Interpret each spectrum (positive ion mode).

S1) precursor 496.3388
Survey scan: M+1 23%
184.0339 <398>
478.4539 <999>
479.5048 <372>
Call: Ion formula probably C24H51NO7P+. Some main peaks are unassigned, so the spectrum may be mixed. It comes off at 5378 s. Energy setting: 35.

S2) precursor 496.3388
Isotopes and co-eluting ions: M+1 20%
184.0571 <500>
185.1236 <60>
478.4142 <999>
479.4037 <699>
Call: Ion formula probably C24H51NO7P+. This scan alone may not settle the call. Some main peaks are unassigned, so the spectrum may be mixed. It comes off at 5376 s. Energy setting: 35.

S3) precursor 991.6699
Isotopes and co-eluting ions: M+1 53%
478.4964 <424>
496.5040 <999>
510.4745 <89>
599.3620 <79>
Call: Ion formula probably C48H101N2O14P2+. This ion alone may not settle the call. It comes off at 5383 s. Energy setting: 35.

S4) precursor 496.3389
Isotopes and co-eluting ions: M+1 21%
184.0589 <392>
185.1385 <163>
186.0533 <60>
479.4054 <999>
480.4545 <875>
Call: Ion formula probably C24H51NO7P+. This scan alone may not settle the call. Some main peaks are unassigned, so the spectrum may be mixed. It comes off at 5352 s. Energy setting: 35.

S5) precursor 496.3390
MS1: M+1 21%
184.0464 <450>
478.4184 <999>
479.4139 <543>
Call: Ion formula probably C24H51NO7P+. This scan alone may not settle the call. Some main peaks are unassigned, so the spectrum may be mixed. It comes off at 5348 s. Energy setting: 35.

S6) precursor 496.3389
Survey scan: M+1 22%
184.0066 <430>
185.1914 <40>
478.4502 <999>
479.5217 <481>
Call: Ion formula probably C24H51NO7P+. Some main peaks are unassigned, so the spectrum may be mixed. It comes off at 5381 s. Energy setting: 35.

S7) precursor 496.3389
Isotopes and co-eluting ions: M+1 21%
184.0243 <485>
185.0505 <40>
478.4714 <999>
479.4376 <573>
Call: Ion formula probably C24H51NO7P+. Some main peaks are unassigned, so the spectrum may be mixed. It comes off at 5383 s. Energy setting: 35.

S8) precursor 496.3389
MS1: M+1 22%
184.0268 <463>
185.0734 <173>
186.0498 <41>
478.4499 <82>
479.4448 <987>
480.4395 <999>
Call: Ion formula probably C24H51NO7P+. This scan alone may not settle the call. Some main peaks are unassigned, so the spectrum may be mixed. It comes off at 5354 s. Energy setting: 35.

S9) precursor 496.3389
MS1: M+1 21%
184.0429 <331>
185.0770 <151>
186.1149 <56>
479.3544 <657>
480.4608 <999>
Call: Ion formula probably C24H51NO7P+. This scan alone may not settle the call. Some main peaks are unassigned, so the spectrum may be mixed. It comes off at 5384 s. Energy setting: 35.

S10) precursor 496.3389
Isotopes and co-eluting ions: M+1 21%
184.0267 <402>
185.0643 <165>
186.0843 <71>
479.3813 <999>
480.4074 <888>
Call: Ion formula probably C24H51NO7P+. This scan alone may not settle the call. Some main peaks are unassigned, so the spectrum may be mixed. It comes off at 5355 s. Energy setting: 35.

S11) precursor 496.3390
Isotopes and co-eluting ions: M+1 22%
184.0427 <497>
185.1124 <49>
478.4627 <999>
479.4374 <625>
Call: Ion formula probably C24H51NO7P+. This scan alone may not settle the call. Some main peaks are unassigned, so the spectrum may be mixed. It comes off at 5349 s. Energy setting: 35.

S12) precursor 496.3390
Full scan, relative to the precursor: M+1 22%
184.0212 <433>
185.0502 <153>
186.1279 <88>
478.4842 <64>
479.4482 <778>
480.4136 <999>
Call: Ion formula probably C24H51NO7P+. This scan alone may not settle the call. Some main peaks are unassigned, so the spectrum may be mixed. It comes off at 5350 s. Energy setting: 35.

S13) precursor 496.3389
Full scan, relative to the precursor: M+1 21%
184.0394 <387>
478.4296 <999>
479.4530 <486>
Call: Ion formula probably C24H51NO7P+. This scan alone may not settle the call. Some main peaks are unassigned, so the spectrum may be mixed. It comes off at 5351 s. Energy setting: 35.

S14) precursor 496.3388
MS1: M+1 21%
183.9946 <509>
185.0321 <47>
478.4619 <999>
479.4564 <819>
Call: Ion formula probably C24H51NO7P+. Some main peaks are unassigned, so the spectrum may be mixed. It comes off at 5373 s. Energy setting: 35.

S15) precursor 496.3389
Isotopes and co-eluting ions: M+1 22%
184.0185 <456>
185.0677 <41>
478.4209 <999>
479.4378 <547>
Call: Ion formula probably C24H51NO7P+. This scan alone may not settle the call. Some main peaks are unassigned, so the spectrum may be mixed. It comes off at 5353 s. Energy setting: 35.

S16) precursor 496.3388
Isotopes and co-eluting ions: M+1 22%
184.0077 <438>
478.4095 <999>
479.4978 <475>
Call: Ion formula probably C24H51NO7P+. Some main peaks are unassigned, so the spectrum may be mixed. It comes off at 5368 s. Energy setting: 35.

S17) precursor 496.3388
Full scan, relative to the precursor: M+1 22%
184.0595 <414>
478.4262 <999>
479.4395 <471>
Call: Ion formula probably C24H51NO7P+. This scan alone may not settle the call. Some main peaks are unassigned, so the spectrum may be mixed. It comes off at 5356 s. Energy setting: 35.

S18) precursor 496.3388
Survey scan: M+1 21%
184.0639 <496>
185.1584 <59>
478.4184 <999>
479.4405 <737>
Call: Ion formula probably C24H51NO7P+. This scan alone may not settle the call. Some main peaks are unassigned, so the spectrum may be mixed. It comes off at 5380 s. Energy setting: 35.

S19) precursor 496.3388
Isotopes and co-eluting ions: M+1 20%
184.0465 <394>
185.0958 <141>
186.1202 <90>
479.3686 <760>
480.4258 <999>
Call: Ion formula probably C24H51NO7P+. This scan alone may not settle the call. Some main peaks are unassigned, so the spectrum may be mixed. It comes off at 5377 s. Energy setting: 35.

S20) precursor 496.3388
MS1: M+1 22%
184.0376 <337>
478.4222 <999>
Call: Ion formula probably C24H51NO7P+. This scan alone may not settle the call. Some main peaks are unassigned, so the spectrum may be mixed. It comes off at 5356 s. Energy setting: 35.

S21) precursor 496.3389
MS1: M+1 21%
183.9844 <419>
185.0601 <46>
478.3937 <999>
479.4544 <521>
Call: Ion formula probably C24H51NO7P+. This scan alone may not settle the call. Some main peaks are unassigned, so the spectrum may be mixed. It comes off at 5354 s. Energy setting: 35.

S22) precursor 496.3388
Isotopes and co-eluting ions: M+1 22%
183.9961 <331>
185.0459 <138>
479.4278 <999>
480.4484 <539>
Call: Ion formula probably C24H51NO7P+. This scan alone may not settle the call. Some main peaks are unassigned, so the spectrum may be mixed. It comes off at 5357 s. Energy setting: 35.

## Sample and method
Listed for the study as a whole: Petroselinum crispum, blank sample
Mass spectrometer: LTQ-FT (Thermo Fisher Scientific)
This injection: cultivar: Paramount; treatment: cultivation shelf grown; tissue: shoot; organism: Petroselinum crispum
Project: LC-MS analysis of parsley
